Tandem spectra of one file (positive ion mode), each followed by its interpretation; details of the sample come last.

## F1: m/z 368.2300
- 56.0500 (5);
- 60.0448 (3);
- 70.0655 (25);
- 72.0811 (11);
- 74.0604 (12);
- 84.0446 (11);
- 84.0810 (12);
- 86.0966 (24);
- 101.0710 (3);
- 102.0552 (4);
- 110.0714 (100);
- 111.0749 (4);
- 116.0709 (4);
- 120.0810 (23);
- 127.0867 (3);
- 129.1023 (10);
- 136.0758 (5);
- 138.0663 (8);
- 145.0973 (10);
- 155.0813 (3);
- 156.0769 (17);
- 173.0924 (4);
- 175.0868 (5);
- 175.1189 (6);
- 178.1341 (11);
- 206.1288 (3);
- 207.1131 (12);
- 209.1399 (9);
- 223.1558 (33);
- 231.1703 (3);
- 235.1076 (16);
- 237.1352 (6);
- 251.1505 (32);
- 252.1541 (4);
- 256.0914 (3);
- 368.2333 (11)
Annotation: Tentatively CC(C)CC(N)C(=O)NC(Cc1cnc[nH]1)C(=O)NC(C(=O)O)C(C)C or a related isomer (C17H29N5O4, [M+H]+). RT = 36 s.
Fragment ions: m/z 56.0500 C3H6N+ | m/z 70.0655 C4H8N+ | m/z 72.0811 C4H10N+ | m/z 74.0604 C3H8NO+ | m/z 84.0446 C4H6NO+ | m/z 84.0810 C5H10N+ | m/z 86.0966 C5H12N+ | m/z 102.0552 C4H8NO2+ | m/z 110.0714 C5H8N3+ | m/z 120.0810 C8H10N+ | m/z 136.0758 C8H10NO+ | m/z 138.0663 C6H8N3O+ | m/z 145.0973 C6H13N2O2+ | m/z 156.0769 C6H10N3O2+ | m/z 173.0924 C7H13N2O3+ loss of C10H17N3O | m/z 175.0868 C10H11N2O+ loss of C7H19N3O3 | m/z 175.1189 C6H15N4O2+ loss of C11H15NO2 | m/z 178.1341 C10H16N3+ loss of C7H14N2O4 | m/z 207.1131 C11H15N2O2+ loss of C6H15N3O2 | m/z 209.1399 C10H17N4O+ loss of C7H13NO3 | m/z 223.1558 C11H19N4O+ loss of C6H11NO3 | m/z 235.1076 C12H15N2O3+ loss of C5H15N3O | m/z 237.1352 C11H17N4O2+ loss of C6H13NO2 | m/z 251.1505 C12H19N4O2+ loss of C5H11NO2 | m/z 368.2333 C17H30N5O4+ (precursor)

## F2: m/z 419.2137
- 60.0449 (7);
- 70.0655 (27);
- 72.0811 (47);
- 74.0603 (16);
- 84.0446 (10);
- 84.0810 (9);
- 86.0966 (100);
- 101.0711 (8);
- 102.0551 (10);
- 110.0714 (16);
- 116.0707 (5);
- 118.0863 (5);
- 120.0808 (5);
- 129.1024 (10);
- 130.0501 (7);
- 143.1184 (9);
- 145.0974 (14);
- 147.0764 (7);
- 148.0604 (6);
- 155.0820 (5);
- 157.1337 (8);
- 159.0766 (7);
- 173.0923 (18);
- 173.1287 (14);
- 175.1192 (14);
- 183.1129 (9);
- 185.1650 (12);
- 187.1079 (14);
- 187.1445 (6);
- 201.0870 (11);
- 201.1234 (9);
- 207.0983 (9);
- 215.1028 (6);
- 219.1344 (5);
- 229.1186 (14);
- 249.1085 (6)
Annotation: Likely formula C17H30N4O8 ([M+H]+, ion C17H31N4O8+). A better scan would help confirm this. RT = 32 s.
Fragment ions: m/z 60.0449 C2H6NO+ | m/z 70.0655 C4H8N+ | m/z 72.0811 C4H10N+ | m/z 74.0603 C3H8NO+ | m/z 84.0446 C4H6NO+ | m/z 84.0810 C5H10N+ | m/z 86.0966 C5H12N+ | m/z 101.0711 C4H9N2O+ | m/z 102.0551 C4H8NO2+ | m/z 110.0714 C5H8N3+ | m/z 116.0707 C5H10NO2+ | m/z 118.0863 C5H12NO2+ | m/z 120.0808 C8H10N+ | m/z 130.0501 C5H8NO3+ | m/z 143.1184 C7H15N2O+ | m/z 145.0974 C6H13N2O2+ | m/z 147.0764 C5H11N2O3+ | m/z 148.0604 C5H10NO4+ | m/z 155.0820 C7H11N2O2+ | m/z 157.1337 C8H17N2O+ | m/z 159.0766 C6H11N2O3+ | m/z 173.0923 C7H13N2O3+ | m/z 173.1287 C8H17N2O2+ | m/z 175.1192 C6H15N4O2+ | m/z 183.1129 C9H15N2O2+ | m/z 185.1650 C10H21N2O+ | m/z 187.1079 C8H15N2O3+ | m/z 187.1445 C9H19N2O2+ | m/z 201.0870 C8H13N2O4+ | m/z 201.1234 C9H17N2O3+ | m/z 207.0983 C7H15N2O5+ | m/z 215.1028 C9H15N2O4+ | m/z 219.1344 C9H19N2O4+ | m/z 229.1186 C10H17N2O4+ loss of C7H14N2O4 | m/z 249.1085 C9H17N2O6+ loss of C8H14N2O2

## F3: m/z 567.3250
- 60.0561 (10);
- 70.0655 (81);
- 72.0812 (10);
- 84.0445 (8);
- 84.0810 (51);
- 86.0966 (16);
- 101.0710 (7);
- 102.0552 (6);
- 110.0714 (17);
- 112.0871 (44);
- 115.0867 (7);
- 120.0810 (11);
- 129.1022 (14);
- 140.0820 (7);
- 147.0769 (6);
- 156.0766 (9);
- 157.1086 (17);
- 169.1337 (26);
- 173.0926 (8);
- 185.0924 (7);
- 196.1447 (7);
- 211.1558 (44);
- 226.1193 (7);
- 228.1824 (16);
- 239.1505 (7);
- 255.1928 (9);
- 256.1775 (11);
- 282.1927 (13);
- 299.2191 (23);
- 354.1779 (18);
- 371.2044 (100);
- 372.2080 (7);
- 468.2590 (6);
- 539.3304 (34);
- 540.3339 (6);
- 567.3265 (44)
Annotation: Ion formula probably C25H43N8O7+. Another ion of the same compound would help confirm this. RT = 33 s.
Fragment ions: m/z 70.0655 C4H8N+ | m/z 72.0812 C4H10N+ | m/z 84.0445 C4H6NO+ | m/z 84.0810 C5H10N+ | m/z 86.0966 C5H12N+ | m/z 101.0710 C4H9N2O+ | m/z 102.0552 C4H8NO2+ | m/z 110.0714 C5H8N3+ | m/z 112.0871 C5H10N3+ | m/z 115.0867 C5H11N2O+ | m/z 120.0810 C8H10N+ | m/z 140.0820 C6H10N3O+ | m/z 147.0769 C5H11N2O3+ | m/z 156.0766 C6H10N3O2+ | m/z 157.1086 C6H13N4O+ | m/z 169.1337 C9H17N2O+ | m/z 173.0926 C7H13N2O3+ | m/z 185.0924 C8H13N2O3+ | m/z 196.1447 C10H18N3O+ | m/z 211.1558 C10H19N4O+ | m/z 226.1193 C10H16N3O3+ | m/z 228.1824 C10H22N5O+ | m/z 239.1505 C11H19N4O2+ | m/z 255.1928 C11H23N6O+ | m/z 256.1775 C11H22N5O2+ | m/z 299.2191 C13H27N6O2+ | m/z 354.1779 C15H24N5O5+ | m/z 371.2044 C15H27N6O5+ loss of C10H16N2O2 | m/z 539.3304 C24H43N8O6+ loss of CO | m/z 567.3265 C25H43N8O7+ (precursor)

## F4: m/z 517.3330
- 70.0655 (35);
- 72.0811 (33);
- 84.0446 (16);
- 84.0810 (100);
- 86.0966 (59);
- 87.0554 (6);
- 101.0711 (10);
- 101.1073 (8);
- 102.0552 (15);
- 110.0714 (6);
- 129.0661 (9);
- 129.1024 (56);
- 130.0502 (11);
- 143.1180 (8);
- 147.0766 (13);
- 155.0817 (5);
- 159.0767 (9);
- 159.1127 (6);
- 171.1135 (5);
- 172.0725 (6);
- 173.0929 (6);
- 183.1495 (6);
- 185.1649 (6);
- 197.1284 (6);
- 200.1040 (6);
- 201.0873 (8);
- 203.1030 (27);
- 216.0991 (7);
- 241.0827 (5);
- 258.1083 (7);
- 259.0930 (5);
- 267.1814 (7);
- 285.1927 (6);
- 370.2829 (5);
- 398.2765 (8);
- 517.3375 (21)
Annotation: Likely formula C23H44N6O7 ([M+H]+, ion C23H45N6O7+). A better scan would help confirm this. RT = 36 s.
Fragment ions: m/z 70.0655 C4H8N+ | m/z 72.0811 C4H10N+ | m/z 84.0446 C4H6NO+ | m/z 84.0810 C5H10N+ | m/z 86.0966 C5H12N+ | m/z 87.0554 C3H7N2O+ | m/z 101.0711 C4H9N2O+ | m/z 101.1073 C5H13N2+ | m/z 102.0552 C4H8NO2+ | m/z 110.0714 C5H8N3+ | m/z 129.0661 C5H9N2O2+ | m/z 130.0502 C5H8NO3+ | m/z 143.1180 C7H15N2O+ | m/z 147.0766 C5H11N2O3+ | m/z 155.0817 C7H11N2O2+ | m/z 159.0767 C6H11N2O3+ | m/z 159.1127 C7H15N2O2+ | m/z 171.1135 C8H15N2O2+ | m/z 172.0725 C6H10N3O3+ | m/z 173.0929 C7H13N2O3+ | m/z 183.1495 C10H19N2O+ | m/z 185.1649 C10H21N2O+ | m/z 197.1284 C10H17N2O2+ | m/z 200.1040 C8H14N3O3+ | m/z 201.0873 C8H13N2O4+ | m/z 203.1030 C8H15N2O4+ | m/z 216.0991 C8H14N3O4+ | m/z 258.1083 C10H16N3O5+ | m/z 259.0930 C10H15N2O6+ | m/z 285.1927 C13H25N4O3+ | m/z 370.2829 C18H36N5O3+ loss of C5H9NO4 | m/z 398.2765 C19H36N5O4+ loss of C4H9NO3 | m/z 517.3375 C23H45N6O7+ (precursor)

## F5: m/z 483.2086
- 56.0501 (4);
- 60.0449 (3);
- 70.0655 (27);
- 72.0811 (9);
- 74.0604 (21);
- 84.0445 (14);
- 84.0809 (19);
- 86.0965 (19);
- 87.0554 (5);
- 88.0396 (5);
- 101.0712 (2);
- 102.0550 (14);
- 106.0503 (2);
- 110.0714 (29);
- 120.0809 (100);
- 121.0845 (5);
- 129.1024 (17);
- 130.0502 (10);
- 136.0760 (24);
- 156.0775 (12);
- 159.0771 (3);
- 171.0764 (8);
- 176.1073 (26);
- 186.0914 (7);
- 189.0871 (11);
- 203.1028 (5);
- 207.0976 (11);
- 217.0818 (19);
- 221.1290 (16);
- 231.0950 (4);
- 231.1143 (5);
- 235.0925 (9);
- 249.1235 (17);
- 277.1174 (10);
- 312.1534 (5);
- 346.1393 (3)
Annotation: Likely formula C21H30N4O9 ([M+H]+, ion C21H31N4O9+). Likely class: Polypeptides. RT = 35 s.
Fragment ions: m/z 56.0501 C3H6N+ | m/z 70.0655 C4H8N+ | m/z 72.0811 C4H10N+ | m/z 74.0604 C3H8NO+ | m/z 84.0445 C4H6NO+ | m/z 84.0809 C5H10N+ | m/z 86.0965 C5H12N+ | m/z 87.0554 C3H7N2O+ | m/z 88.0396 C3H6NO2+ | m/z 102.0550 C4H8NO2+ | m/z 110.0714 C5H8N3+ | m/z 120.0809 C8H10N+ | m/z 130.0502 C5H8NO3+ | m/z 136.0760 C8H10NO+ | m/z 156.0775 C6H10N3O2+ | m/z 171.0764 C7H11N2O3+ | m/z 176.1073 C11H14NO+ | m/z 186.0914 C12H12NO+ | m/z 189.0871 C7H13N2O4+ | m/z 203.1028 C8H15N2O4+ | m/z 207.0976 C7H15N2O5+ | m/z 217.0818 C8H13N2O5+ | m/z 221.1290 C12H17N2O2+ | m/z 235.0925 C8H15N2O6+ | m/z 249.1235 C13H17N2O3+
Chance of each structure for C21H30N4O9 [M+H]+: CC(O)C(NC(=O)C(CCC(=O)O)NC(=O)C(N)Cc1ccccc1)C(=O)NC(CO)C(=O)O (in silico) (9%) | CC(O)C(NC(=O)C(N)Cc1ccccc1)C(=O)NC(CCC(=O)O)C(=O)NC(CO)C(=O)O (in silico) (5%) | not listed (86%)

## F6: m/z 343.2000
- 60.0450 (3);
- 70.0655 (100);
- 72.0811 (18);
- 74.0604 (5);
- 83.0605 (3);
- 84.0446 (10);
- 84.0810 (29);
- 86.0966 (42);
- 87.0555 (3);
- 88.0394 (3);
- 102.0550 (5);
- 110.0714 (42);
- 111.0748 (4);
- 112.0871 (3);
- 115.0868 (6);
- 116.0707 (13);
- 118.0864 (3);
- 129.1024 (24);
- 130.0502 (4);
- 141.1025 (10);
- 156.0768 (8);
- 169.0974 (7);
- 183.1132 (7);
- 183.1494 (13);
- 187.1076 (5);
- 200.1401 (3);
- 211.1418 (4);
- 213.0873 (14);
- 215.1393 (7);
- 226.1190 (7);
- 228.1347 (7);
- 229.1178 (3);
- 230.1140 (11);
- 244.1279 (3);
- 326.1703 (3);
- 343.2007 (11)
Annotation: By mass alone: 169.0974 C8H13N2O2+, 141.1025 C7H13N2O+, 116.0707 C5H10NO2+, 115.0868 C5H11N2O+, 110.0714 C5H8N3+, 102.0550 C4H8NO2+, 86.0966 C5H12N+, 84.0810 C5H10N+, 84.0446 C4H6NO+, 74.0604 C3H8NO+, 72.0811 C4H10N+, 70.0655 C4H8N+. Possible markers: 110.0714 (histidine immonium), 86.0966 (leucine or isoleucine immonium), 84.0810 (lysine or pipecolate immonium). RT = 32 s

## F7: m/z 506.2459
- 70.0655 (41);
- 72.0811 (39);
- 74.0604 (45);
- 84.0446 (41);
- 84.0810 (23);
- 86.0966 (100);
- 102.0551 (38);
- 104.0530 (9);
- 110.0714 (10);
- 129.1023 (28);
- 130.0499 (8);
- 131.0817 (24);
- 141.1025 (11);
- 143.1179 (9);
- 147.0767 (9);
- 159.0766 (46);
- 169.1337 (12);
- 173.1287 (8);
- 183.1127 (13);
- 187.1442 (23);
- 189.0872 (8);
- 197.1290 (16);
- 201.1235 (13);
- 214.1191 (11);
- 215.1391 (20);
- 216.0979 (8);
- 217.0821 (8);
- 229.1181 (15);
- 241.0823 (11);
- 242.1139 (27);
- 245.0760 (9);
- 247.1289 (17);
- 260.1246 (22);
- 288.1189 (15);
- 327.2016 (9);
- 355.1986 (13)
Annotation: Ion formula probably C20H36N5O10+. RT = 34 s.
Fragment ions: m/z 70.0655 C4H8N+ | m/z 72.0811 C4H10N+ | m/z 74.0604 C3H8NO+ | m/z 84.0446 C4H6NO+ | m/z 84.0810 C5H10N+ | m/z 86.0966 C5H12N+ | m/z 102.0551 C4H8NO2+ | m/z 110.0714 C5H8N3+ | m/z 130.0499 C5H8NO3+ | m/z 131.0817 C5H11N2O2+ | m/z 141.1025 C7H13N2O+ | m/z 143.1179 C7H15N2O+ | m/z 147.0767 C5H11N2O3+ | m/z 159.0766 C6H11N2O3+ | m/z 169.1337 C9H17N2O+ | m/z 173.1287 C8H17N2O2+ | m/z 183.1127 C9H15N2O2+ | m/z 187.1442 C9H19N2O2+ | m/z 189.0872 C7H13N2O4+ | m/z 197.1290 C10H17N2O2+ | m/z 201.1235 C9H17N2O3+ | m/z 214.1191 C9H16N3O3+ | m/z 215.1391 C10H19N2O3+ | m/z 216.0979 C8H14N3O4+ | m/z 217.0821 C8H13N2O5+ | m/z 229.1181 C10H17N2O4+ | m/z 241.0823 C10H13N2O5+ | m/z 242.1139 C10H16N3O4+ | m/z 247.1289 C10H19N2O5+ | m/z 260.1246 C10H18N3O5+ | m/z 288.1189 C11H18N3O6+ | m/z 327.2016 C14H31O8+ loss of C6H5N5O2 | m/z 355.1986 C16H27N4O5+ loss of C4H9NO5

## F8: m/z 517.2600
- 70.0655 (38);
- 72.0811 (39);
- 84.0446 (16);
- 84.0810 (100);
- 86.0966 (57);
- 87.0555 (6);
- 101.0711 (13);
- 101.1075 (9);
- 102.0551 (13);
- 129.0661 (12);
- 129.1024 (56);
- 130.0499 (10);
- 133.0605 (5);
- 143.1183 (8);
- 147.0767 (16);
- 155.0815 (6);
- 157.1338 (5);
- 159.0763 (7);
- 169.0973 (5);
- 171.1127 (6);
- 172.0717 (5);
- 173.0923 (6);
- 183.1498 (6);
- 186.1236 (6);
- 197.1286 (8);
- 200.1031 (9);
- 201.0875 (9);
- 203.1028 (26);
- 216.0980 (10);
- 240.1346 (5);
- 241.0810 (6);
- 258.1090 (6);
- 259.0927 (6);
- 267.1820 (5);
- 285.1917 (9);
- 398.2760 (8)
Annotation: Likely formula C21H36N6O9 ([M+H]+, ion C21H37N6O9+). A better scan would help confirm this. RT = 35 s.
Fragment ions: m/z 70.0655 C4H8N+ | m/z 72.0811 C4H10N+ | m/z 84.0446 C4H6NO+ | m/z 84.0810 C5H10N+ | m/z 86.0966 C5H12N+ | m/z 87.0555 C3H7N2O+ | m/z 101.0711 C4H9N2O+ | m/z 101.1075 C5H13N2+ | m/z 102.0551 C4H8NO2+ | m/z 129.0661 C5H9N2O2+ | m/z 130.0499 C5H8NO3+ | m/z 133.0605 C4H9N2O3+ | m/z 143.1183 C7H15N2O+ | m/z 147.0767 C5H11N2O3+ | m/z 155.0815 C7H11N2O2+ | m/z 157.1338 C8H17N2O+ | m/z 159.0763 C6H11N2O3+ | m/z 169.0973 C8H13N2O2+ | m/z 171.1127 C8H15N2O2+ | m/z 172.0717 C6H10N3O3+ | m/z 173.0923 C7H13N2O3+ | m/z 183.1498 C10H19N2O+ | m/z 186.1236 C8H16N3O2+ | m/z 197.1286 C10H17N2O2+ | m/z 200.1031 C8H14N3O3+ | m/z 201.0875 C8H13N2O4+ | m/z 203.1028 C8H15N2O4+ | m/z 216.0980 C8H14N3O4+ | m/z 240.1346 C11H18N3O3+ | m/z 258.1090 C10H16N3O5+ | m/z 259.0927 C10H15N2O6+ | m/z 267.1820 C13H23N4O2+ | m/z 285.1917 C13H25N4O3+ | m/z 398.2760 C19H36N5O4+ loss of C2HNO5
Chance of each structure for C21H36N6O9 [M+H]+: CC(C)C(NC(=O)C(N)CO)C(=O)NC(CC(N)=O)C(=O)N1CCCC1C(=O)NC(C(=O)O)C(C)O (in silico) (10%) | not listed (90%)

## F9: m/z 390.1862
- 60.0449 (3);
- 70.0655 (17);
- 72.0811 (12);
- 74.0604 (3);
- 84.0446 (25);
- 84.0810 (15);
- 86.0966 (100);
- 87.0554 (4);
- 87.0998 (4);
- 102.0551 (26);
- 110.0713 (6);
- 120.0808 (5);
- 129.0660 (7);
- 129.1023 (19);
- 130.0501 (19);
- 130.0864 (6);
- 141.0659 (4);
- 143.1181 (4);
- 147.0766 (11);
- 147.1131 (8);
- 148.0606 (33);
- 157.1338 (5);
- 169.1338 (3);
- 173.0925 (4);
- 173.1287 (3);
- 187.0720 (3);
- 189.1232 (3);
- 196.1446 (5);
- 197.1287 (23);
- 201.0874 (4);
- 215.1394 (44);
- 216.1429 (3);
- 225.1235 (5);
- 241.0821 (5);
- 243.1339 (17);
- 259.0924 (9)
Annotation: Tentatively Leu-Glu-Glu, CC(C)CC(N)C(=O)NC(CCC(=O)O)C(=O)NC(CCC(=O)O)C(=O)O or a related isomer (C16H27N3O8, [M+H]+). Likely class: Polypeptides. RT = 30 s.
Fragment ions: m/z 70.0655 C4H8N+ | m/z 72.0811 C4H10N+ | m/z 84.0446 C4H6NO+ | m/z 84.0810 C5H10N+ | m/z 86.0966 C5H12N+ | m/z 102.0551 C4H8NO2+ | m/z 110.0713 C5H8N3+ | m/z 120.0808 C8H10N+ | m/z 129.0660 C5H9N2O2+ | m/z 130.0501 C5H8NO3+ | m/z 130.0864 C6H12NO2+ | m/z 147.0766 C5H11N2O3+ | m/z 147.1131 C6H15N2O2+ | m/z 148.0606 C5H10NO4+ | m/z 157.1338 C8H17N2O+ | m/z 196.1446 C10H18N3O+ loss of C6H10O7 | m/z 197.1287 C10H17N2O2+ loss of C6H11NO6 | m/z 201.0874 C8H13N2O4+ loss of C8H15NO4 | m/z 215.1394 C10H19N2O3+ loss of C6H9NO5 | m/z 225.1235 C11H17N2O3+ loss of C5H11NO5 | m/z 241.0821 C10H13N2O5+ loss of C6H15NO3 | m/z 243.1339 C11H19N2O4+ loss of C5H9NO4 | m/z 259.0924 C10H15N2O6+ loss of C6H13NO2
Chance of each structure for C16H27N3O8 [M+H]+: Leu-Glu-Glu, CC(C)CC(N)C(=O)NC(CCC(=O)O)C(=O)NC(CCC(=O)O)C(=O)O (40%) | Ile-Glu-Glu, CCC(C)C(N)C(=O)NC(CCC(=O)O)C(=O)NC(CCC(=O)O)C(=O)O (6%) | not listed (54%)

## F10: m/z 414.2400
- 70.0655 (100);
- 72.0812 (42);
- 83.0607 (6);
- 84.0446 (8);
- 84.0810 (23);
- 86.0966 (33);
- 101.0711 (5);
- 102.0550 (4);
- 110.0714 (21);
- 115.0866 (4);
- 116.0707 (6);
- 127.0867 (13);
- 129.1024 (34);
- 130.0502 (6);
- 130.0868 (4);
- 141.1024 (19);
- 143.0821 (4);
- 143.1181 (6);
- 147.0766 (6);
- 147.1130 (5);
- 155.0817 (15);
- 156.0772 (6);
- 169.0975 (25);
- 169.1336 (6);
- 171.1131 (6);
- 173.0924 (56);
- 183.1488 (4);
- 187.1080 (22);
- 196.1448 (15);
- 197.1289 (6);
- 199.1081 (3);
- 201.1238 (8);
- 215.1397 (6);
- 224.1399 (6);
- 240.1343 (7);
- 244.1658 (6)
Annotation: By mass alone: 173.0924 C7H13N2O3+, 171.1131 C8H15N2O2+, 169.1336 C9H17N2O+, 169.0975 C8H13N2O2+, 156.0772 C6H10N3O2+, 155.0817 C7H11N2O2+, 147.0766 C5H11N2O3+, 143.1181 C7H15N2O+, 141.1024 C7H13N2O+, 130.0502 C5H8NO3+, 127.0867 C6H11N2O+, 116.0707 C5H10NO2+, 110.0714 C5H8N3+, 86.0966 C5H12N+, 84.0810 C5H10N+, 84.0446 C4H6NO+, 83.0607 C4H7N2+, 72.0812 C4H10N+, 70.0655 C4H8N+. Possible markers: 110.0714 (histidine immonium), 86.0966 (leucine or isoleucine immonium), 84.0810 (lysine or pipecolate immonium). Formula candidates: C23H32N3O4+, score 0.11. RT = 34 s

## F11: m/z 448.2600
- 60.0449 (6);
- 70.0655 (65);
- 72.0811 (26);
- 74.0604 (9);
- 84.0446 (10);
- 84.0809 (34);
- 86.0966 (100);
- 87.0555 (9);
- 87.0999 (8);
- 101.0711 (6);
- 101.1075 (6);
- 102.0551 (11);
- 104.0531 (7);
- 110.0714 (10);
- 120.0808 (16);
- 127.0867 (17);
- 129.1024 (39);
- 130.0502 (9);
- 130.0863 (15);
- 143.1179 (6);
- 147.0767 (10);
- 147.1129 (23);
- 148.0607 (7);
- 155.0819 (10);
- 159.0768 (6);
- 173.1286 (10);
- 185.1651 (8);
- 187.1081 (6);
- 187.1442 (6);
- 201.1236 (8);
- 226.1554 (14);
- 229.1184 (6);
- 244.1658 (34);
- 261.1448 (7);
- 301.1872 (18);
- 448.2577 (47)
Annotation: Formula candidates: C27H34N3O3+, score 0.73. If right, neutral C27H33N3O3, [M+H]+. Assuming C27H34N3O3+: peaks explained: 244.1658 C11H22N3O3+, 226.1554 C11H20N3O2+, 201.1236 C9H17N2O3+, 187.1442 C9H19N2O2+, 187.1081 C8H15N2O3+, 185.1651 C10H21N2O+, 173.1286 C8H17N2O2+, 159.0768 C6H11N2O3+, 155.0819 C7H11N2O2+, 147.1129 C6H15N2O2+, 147.0767 C5H11N2O3+, 143.1179 C7H15N2O+, 130.0863 C6H12NO2+, 130.0502 C5H8NO3+, 127.0867 C6H11N2O+, 120.0808 C8H10N+, 110.0714 C5H8N3+, 102.0551 C4H8NO2+, 101.1075 C5H13N2+, 101.0711 C4H9N2O+, 87.0555 C3H7N2O+, 86.0966 C5H12N+, 84.0809 C5H10N+, 84.0446 C4H6NO+, 74.0604 C3H8NO+, 72.0811 C4H10N+, 70.0655 C4H8N+, 60.0449 C2H6NO+. RT = 33 s

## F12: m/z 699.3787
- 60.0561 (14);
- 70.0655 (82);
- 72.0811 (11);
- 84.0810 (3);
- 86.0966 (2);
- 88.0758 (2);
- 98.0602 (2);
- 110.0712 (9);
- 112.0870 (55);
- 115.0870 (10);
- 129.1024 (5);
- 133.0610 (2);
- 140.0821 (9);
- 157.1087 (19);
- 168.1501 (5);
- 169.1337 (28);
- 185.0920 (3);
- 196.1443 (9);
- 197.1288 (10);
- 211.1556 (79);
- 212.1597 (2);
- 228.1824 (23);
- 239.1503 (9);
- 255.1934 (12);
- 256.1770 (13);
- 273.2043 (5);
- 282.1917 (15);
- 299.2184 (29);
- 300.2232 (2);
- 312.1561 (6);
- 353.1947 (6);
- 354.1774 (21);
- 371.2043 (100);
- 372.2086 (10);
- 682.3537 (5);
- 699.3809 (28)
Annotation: By mass alone: 169.1337 C9H17N2O+, 157.1087 C6H13N4O+, 140.0821 C6H10N3O+, 115.0870 C5H11N2O+, 112.0870 C5H10N3+, 110.0712 C5H8N3+, 72.0811 C4H10N+, 70.0655 C4H8N+. Possible markers: 70.0655 (proline immonium). Formula candidates: C38H48FN8O4+, score 0.19. RT = 32 s

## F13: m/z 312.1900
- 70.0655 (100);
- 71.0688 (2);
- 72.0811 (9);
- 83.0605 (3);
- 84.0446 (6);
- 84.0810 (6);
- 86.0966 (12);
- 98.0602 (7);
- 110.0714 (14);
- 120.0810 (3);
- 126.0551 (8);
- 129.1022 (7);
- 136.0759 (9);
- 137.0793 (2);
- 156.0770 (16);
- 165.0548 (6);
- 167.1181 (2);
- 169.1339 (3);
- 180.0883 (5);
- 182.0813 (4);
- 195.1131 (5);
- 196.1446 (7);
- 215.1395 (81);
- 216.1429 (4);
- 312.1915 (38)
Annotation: Likely formula C15H25N3O4 ([M+H]+, ion C15H26N3O4+). RT = 34 s.
Fragment ions: m/z 70.0655 C4H8N+ | m/z 72.0811 C4H10N+ | m/z 84.0446 C4H6NO+ | m/z 84.0810 C5H10N+ | m/z 86.0966 C5H12N+ | m/z 98.0602 C5H8NO+ | m/z 110.0714 C5H8N3+ | m/z 126.0551 C6H8NO2+ loss of C9H18N2O2 | m/z 136.0759 C8H10NO+ loss of C7H16N2O3 | m/z 156.0770 C6H10N3O2+ loss of C9H16O2 | m/z 165.0548 C9H9O3+ loss of C6H17N3O | m/z 182.0813 C9H12NO3+ loss of C6H14N2O | m/z 195.1131 C10H15N2O2+ loss of C5H11NO2 | m/z 196.1446 C10H18N3O+ loss of C5H8O3 | m/z 215.1395 C10H19N2O3+ loss of C5H7NO | m/z 312.1915 C15H26N3O4+ (precursor)

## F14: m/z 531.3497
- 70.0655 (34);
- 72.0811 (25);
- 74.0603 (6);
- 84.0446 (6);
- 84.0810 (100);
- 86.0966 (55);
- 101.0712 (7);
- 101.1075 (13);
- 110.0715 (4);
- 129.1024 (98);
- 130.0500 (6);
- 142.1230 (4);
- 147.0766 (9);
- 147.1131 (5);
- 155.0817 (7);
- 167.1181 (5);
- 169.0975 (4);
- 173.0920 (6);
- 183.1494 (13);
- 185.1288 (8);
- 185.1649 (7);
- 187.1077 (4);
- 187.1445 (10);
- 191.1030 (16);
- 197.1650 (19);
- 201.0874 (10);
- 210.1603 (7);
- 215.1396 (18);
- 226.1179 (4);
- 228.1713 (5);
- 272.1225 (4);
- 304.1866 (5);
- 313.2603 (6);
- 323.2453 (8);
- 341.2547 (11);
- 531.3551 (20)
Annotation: Likely formula C24H46N6O7 ([M+H]+, ion C24H47N6O7+). Likely class: Carboxylic acids and derivatives. RT = 35 s.
Fragment ions: m/z 70.0655 C4H8N+ | m/z 72.0811 C4H10N+ | m/z 74.0603 C3H8NO+ | m/z 84.0446 C4H6NO+ | m/z 84.0810 C5H10N+ | m/z 86.0966 C5H12N+ | m/z 101.0712 C4H9N2O+ | m/z 101.1075 C5H13N2+ | m/z 130.0500 C5H8NO3+ | m/z 142.1230 C8H16NO+ | m/z 147.0766 C5H11N2O3+ | m/z 147.1131 C6H15N2O2+ | m/z 155.0817 C7H11N2O2+ | m/z 167.1181 C9H15N2O+ | m/z 173.0920 C7H13N2O3+ | m/z 183.1494 C10H19N2O+ | m/z 185.1288 C9H17N2O2+ | m/z 185.1649 C10H21N2O+ | m/z 187.1445 C9H19N2O2+ | m/z 191.1030 C7H15N2O4+ | m/z 197.1650 C11H21N2O+ | m/z 201.0874 C8H13N2O4+ | m/z 210.1603 C11H20N3O+ | m/z 215.1396 C10H19N2O3+ | m/z 228.1713 C11H22N3O2+ | m/z 304.1866 C13H26N3O5+ | m/z 313.2603 C16H33N4O2+ | m/z 323.2453 C17H31N4O2+ | m/z 341.2547 C17H33N4O3+ loss of C7H14N2O4 | m/z 531.3551 C24H47N6O7+ (precursor)

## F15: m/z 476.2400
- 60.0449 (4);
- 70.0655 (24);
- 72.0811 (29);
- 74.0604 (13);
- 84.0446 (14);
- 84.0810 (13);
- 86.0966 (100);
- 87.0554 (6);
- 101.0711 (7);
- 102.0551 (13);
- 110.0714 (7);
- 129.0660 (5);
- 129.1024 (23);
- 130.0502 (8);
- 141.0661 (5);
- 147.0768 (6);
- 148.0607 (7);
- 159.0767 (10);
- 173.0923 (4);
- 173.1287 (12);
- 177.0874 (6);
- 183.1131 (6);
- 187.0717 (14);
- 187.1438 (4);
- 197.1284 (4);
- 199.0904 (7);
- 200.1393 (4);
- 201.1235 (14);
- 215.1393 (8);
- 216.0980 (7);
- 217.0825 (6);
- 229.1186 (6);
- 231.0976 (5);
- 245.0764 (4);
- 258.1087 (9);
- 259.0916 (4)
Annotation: By mass alone: 173.1287 C8H17N2O2+, 159.0767 C6H11N2O3+, 148.0607 C5H10NO4+, 147.0768 C5H11N2O3+, 130.0502 C5H8NO3+, 129.0660 C5H9N2O2+, 110.0714 C5H8N3+, 102.0551 C4H8NO2+, 101.0711 C4H9N2O+, 87.0554 C3H7N2O+, 86.0966 C5H12N+, 84.0810 C5H10N+, 84.0446 C4H6NO+, 74.0604 C3H8NO+, 72.0811 C4H10N+, 70.0655 C4H8N+. Possible markers: 86.0966 (leucine or isoleucine immonium), 70.0655 (proline immonium). Formula candidates: C24H34N3O7+, score 0.15. RT = 34 s

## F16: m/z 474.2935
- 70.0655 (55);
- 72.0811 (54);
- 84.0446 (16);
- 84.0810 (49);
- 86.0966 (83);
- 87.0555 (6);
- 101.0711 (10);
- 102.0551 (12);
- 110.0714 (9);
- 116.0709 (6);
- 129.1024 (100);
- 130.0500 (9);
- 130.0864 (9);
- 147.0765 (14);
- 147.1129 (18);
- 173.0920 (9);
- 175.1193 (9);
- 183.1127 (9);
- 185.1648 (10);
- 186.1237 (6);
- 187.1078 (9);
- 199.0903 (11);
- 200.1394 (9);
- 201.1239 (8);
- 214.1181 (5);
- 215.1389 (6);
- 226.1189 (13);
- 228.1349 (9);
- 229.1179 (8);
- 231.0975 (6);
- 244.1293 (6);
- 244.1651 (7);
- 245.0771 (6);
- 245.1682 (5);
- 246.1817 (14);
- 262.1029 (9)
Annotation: Ion formula probably C21H40N5O7+. A better scan would help confirm this. RT = 33 s.
Fragment ions: m/z 70.0655 C4H8N+ | m/z 72.0811 C4H10N+ | m/z 84.0446 C4H6NO+ | m/z 84.0810 C5H10N+ | m/z 86.0966 C5H12N+ | m/z 87.0555 C3H7N2O+ | m/z 101.0711 C4H9N2O+ | m/z 102.0551 C4H8NO2+ | m/z 110.0714 C5H8N3+ | m/z 116.0709 C5H10NO2+ | m/z 130.0500 C5H8NO3+ | m/z 130.0864 C6H12NO2+ | m/z 147.0765 C5H11N2O3+ | m/z 147.1129 C6H15N2O2+ | m/z 173.0920 C7H13N2O3+ | m/z 175.1193 C6H15N4O2+ | m/z 183.1127 C9H15N2O2+ | m/z 185.1648 C10H21N2O+ | m/z 186.1237 C8H16N3O2+ | m/z 187.1078 C8H15N2O3+ | m/z 200.1394 C9H18N3O2+ | m/z 201.1239 C9H17N2O3+ | m/z 214.1181 C9H16N3O3+ | m/z 215.1389 C10H19N2O3+ | m/z 226.1189 C10H16N3O3+ | m/z 228.1349 C10H18N3O3+ | m/z 229.1179 C10H17N2O4+ | m/z 231.0975 C9H15N2O5+ | m/z 244.1293 C10H18N3O4+ | m/z 244.1651 C11H22N3O3+ | m/z 245.0771 C9H13N2O6+ | m/z 246.1817 C11H24N3O3+ | m/z 262.1029 C9H16N3O6+

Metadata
Sample origin: Mus musculus
Acquired on: Q Exactive
Study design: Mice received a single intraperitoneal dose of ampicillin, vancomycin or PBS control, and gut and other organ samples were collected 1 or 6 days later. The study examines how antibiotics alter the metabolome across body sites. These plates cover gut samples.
Material: duodenum
Method: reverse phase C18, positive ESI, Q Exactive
Extract: methanol-water (1:1)
Data set: ABX 3D Mouse Plates 1-16
